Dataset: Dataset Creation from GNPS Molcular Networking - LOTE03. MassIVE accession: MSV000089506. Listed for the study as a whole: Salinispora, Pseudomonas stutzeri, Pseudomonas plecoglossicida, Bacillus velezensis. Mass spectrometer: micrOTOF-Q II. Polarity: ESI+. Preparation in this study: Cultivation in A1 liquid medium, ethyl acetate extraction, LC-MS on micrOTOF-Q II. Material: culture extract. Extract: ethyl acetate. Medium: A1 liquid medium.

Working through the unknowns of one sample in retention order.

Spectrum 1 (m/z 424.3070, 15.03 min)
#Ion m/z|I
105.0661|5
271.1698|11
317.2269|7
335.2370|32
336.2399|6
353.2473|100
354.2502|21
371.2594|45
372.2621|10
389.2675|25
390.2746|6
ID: Likely 7-Ketodeoxycholic acid, CC(CCC(=O)O)C1CCC2C3C(=O)CC4CC(O)CCC4(C)C3CC(O)C12C or a close isomer (C24H38O5, [M+NH4]+). (p = 0.85).
Possible structures for C24H38O5 [M+NH4]+ (probability): 47% 7-Ketodeoxycholic acid, CC(CCC(=O)O)C1CCC2C3C(=O)CC4CC(O)CCC4(C)C3CC(O)C12C; 53% something else
Fragment ions: 389.2675: C24H37O4+; 371.2594: C24H35O3+; 353.2473: C24H33O2+; 335.2370: C24H31O+

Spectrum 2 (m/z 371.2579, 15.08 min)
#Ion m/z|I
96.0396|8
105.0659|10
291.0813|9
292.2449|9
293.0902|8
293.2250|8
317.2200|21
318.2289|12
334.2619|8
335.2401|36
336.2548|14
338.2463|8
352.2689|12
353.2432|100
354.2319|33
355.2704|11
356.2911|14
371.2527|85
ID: Precursor loses NH3 to 354.2319, H2O to 353.2432.

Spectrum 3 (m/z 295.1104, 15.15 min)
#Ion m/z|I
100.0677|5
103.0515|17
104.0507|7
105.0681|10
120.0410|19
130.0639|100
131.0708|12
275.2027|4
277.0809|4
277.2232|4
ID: Best ion formula, uncertain: C17H15N2O3+. (p = 0.62).
Possible structures for C17H14N2O3 [M+H]+ (probability): 20% 2-[[2-(1H-indol-3-yl)acetyl]amino]benzoic acid, O=C(Cc1c[nH]c2ccccc12)Nc1ccccc1C(=O)O; 6% 4-[[2-(1H-indol-3-yl)acetyl]amino]benzoic acid, O=C(Cc1c[nH]c2ccccc12)Nc1ccc(C(=O)O)cc1; 74% something else
Fragment ions: 130.0639: C9H8N+; 105.0681: C8H9+; 104.0507: C7H6N+; 103.0515: C3H7N2O2+

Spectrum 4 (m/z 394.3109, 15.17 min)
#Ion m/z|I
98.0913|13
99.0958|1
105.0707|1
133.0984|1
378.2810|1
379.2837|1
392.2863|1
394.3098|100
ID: Composition C27H40NO+; not identified further.

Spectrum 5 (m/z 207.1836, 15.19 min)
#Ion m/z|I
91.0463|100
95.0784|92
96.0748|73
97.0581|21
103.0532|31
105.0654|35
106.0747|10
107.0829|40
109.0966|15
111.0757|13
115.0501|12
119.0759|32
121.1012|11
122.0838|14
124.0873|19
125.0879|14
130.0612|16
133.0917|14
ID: Not annotated.

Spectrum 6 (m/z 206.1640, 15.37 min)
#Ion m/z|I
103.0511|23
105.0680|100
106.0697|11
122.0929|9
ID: Best ion formula, uncertain: C12H20N3+. A better scan would help confirm this. Some main peaks are unassigned, so the spectrum may be mixed.

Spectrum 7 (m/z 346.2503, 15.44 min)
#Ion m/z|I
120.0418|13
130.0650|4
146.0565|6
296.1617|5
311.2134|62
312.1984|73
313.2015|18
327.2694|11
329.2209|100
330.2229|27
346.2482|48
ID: Precursor loses NH3 to 329.2209, H2O + NH3 to 311.2134. Tentative formulas, best first: C20H32N3O2+, score 0.73. If right, neutral C20H31N3O2, [M+H]+. If C20H32N3O2+: fragments: 329.2209 C20H29N2O2+, 311.2134 C20H27N2O+, 130.0650 C9H8N+.

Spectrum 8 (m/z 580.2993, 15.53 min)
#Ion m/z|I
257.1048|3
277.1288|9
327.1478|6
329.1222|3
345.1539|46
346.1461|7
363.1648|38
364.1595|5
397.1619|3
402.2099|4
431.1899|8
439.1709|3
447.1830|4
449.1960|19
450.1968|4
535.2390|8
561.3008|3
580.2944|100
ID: Ion C26H46NO13+, likely [M+NH4]+ of C26H42O13; structure open. A better scan would help confirm this. (p = 0.75).
Possible structures for C26H42O13 [M+NH4]+ (probability): 13% CCOC(=O)CC(C)OC(=O)CC(C)OC(=O)CC(C)OC(=O)CC(C)OC(=O)CC(C)OC(=O)CC(C)O (in silico); 87% something else
Fragment ions: 580.2944: C26H46NO13+ (precursor); 535.2390: C24H39O13+; 447.1830: C20H31O11+; 431.1899: C20H31O10+; 364.1595: C15H26NO9+; 363.1648: C16H27O9+; 345.1539: C16H25O8+; 329.1222: C15H21O8+; 327.1478: C16H23O7+; 277.1288: C12H21O7+

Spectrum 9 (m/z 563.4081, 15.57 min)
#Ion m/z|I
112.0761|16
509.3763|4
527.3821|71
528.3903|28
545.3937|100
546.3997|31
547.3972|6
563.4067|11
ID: Ion C32H55N2O6+, likely [M+H]+ of C32H54N2O6; structure open. Class: Steroids and steroid derivatives. (p = 0.87).
Possible structures for C32H54N2O6 [M+H]+ (probability): 12% CC(=O)NC(CCCCNC1CCC2(C)C(C1)CC(O)C1C2CCC2(C)C(C(C)CCC(=O)O)CCC12)C(=O)O; 4% CC(=O)NC(CCCCNC(=O)CCC(C)C1CCC2C3C(O)CC4CC(O)CCC4(C)C3CCC12C)C(=O)O (in silico); 84% something else
Fragment ions: 563.4067: C32H55N2O6+ (precursor); 545.3937: C32H53N2O5+; 527.3821: C32H51N2O4+; 509.3763: C32H49N2O3+; 112.0761: C6H10NO+

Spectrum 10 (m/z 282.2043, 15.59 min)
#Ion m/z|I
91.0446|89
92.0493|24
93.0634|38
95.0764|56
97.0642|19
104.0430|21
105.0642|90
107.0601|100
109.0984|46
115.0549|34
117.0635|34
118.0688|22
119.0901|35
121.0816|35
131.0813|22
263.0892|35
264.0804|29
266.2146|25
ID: Unassigned.

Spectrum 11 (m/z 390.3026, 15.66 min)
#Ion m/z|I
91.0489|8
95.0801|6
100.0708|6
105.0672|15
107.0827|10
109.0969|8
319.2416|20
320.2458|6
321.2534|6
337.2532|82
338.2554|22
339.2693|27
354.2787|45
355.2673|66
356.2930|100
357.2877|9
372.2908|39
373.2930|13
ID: Composition C24H40NO3+; not identified further. Another ion of the same compound would help confirm this. (p = 0.97).
Fragment ions: 372.2908: C24H38NO2+; 355.2673: C24H35O2+; 354.2787: C24H36NO+; 337.2532: C24H33O+; 319.2416: C24H31+

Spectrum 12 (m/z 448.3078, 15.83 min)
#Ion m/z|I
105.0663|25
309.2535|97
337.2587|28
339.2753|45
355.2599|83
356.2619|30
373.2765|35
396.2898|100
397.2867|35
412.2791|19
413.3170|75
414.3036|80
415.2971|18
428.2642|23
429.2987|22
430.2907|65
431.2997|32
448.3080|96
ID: Composition C26H42NO5+; not identified further.

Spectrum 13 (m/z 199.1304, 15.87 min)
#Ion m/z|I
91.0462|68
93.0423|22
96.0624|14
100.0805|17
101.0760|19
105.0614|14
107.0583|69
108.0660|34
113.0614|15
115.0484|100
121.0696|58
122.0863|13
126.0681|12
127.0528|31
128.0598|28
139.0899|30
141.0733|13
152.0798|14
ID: Precursor loses C3H9NO2 to 108.0660.

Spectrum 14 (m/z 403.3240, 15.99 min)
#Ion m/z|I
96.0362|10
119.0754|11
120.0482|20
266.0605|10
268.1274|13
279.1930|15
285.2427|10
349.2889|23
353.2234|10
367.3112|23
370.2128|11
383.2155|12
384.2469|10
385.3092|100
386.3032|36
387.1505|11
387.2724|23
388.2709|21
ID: Best ion formula, uncertain: C26H43O3+.

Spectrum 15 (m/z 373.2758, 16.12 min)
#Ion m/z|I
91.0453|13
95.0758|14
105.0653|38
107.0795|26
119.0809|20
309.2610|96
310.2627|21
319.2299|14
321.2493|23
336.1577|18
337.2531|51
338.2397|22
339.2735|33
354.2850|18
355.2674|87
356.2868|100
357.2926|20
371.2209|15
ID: Best ion formula, uncertain: C24H37O3+. Some main peaks are unassigned, so the spectrum may be mixed.

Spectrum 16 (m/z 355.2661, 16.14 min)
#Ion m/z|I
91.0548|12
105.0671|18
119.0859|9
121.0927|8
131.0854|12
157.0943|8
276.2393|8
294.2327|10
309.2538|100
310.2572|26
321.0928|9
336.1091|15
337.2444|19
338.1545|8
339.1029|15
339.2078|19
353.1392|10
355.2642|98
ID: Best ion formula, uncertain: C24H35O2+. Another ion of the same compound would help confirm this. Some main peaks are unassigned, so the spectrum may be mixed.

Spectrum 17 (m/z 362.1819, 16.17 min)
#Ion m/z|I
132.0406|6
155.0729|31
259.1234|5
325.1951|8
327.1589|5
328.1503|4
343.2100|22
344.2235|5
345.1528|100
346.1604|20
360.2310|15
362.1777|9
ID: Precursor loses NH3 to 345.1528. Tentative formulas, best first: C16H28NO8+, score 0.38.

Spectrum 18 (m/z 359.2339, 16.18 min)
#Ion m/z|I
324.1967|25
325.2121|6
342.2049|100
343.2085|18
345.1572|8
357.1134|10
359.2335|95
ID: Best ion formula, uncertain: C21H31N2O3+. (p = 0.55).
Fragment ions: 359.2335: C21H31N2O3+ (precursor); 342.2049: C21H28NO3+; 324.1967: C21H26NO2+

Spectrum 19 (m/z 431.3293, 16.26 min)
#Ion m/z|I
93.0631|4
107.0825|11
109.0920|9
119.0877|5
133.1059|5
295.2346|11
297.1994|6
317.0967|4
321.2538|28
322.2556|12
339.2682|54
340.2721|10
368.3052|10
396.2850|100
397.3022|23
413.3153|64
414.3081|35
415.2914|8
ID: Best ion formula, uncertain: C26H43N2O3+. (p = 0.84).
Fragment ions: 415.2914: C25H39N2O3+; 413.3153: C26H41N2O2+; 321.2538: C19H33N2O2+; 107.0825: C3H11N2O2+

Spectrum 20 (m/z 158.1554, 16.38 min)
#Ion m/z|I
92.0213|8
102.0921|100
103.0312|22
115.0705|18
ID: Ion C9H20NO+, likely [M+H]+ of C9H19NO; structure open. (p = 0.89).
Fragment ions: 102.0921: C5H12NO+

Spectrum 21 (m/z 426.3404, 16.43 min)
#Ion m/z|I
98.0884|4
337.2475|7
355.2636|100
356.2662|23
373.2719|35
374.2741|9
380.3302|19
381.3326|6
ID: Best ion formula, uncertain: C28H44NO2+. A better scan would help confirm this. (p = 0.84).
Fragment ions: 380.3302: C27H42N+; 355.2636: C24H35O2+

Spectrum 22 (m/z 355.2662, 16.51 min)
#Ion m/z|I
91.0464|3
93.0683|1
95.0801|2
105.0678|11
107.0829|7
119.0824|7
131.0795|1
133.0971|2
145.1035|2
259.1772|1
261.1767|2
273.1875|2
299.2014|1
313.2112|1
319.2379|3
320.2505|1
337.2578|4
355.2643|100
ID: Precursor loses C4H8 to 299.2014.

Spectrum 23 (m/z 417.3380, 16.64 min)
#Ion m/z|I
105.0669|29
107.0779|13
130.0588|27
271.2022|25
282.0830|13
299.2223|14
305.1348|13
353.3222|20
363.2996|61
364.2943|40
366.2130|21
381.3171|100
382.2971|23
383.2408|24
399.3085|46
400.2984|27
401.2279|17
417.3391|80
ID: Best ion formula, uncertain: C27H45O3+. Some main peaks are unassigned, so the spectrum may be mixed.

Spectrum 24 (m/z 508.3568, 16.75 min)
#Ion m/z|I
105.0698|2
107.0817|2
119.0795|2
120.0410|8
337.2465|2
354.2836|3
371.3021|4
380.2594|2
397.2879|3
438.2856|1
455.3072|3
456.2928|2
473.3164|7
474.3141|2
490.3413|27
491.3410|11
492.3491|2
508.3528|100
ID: Precursor loses H2O to 490.3413, H2O + NH3 to 473.3164.

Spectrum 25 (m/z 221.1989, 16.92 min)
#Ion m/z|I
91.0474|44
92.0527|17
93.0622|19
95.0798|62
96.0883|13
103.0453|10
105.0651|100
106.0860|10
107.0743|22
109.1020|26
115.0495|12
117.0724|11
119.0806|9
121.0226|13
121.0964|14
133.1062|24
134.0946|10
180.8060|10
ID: Small ions: 106.0860 C4H12NO2+.
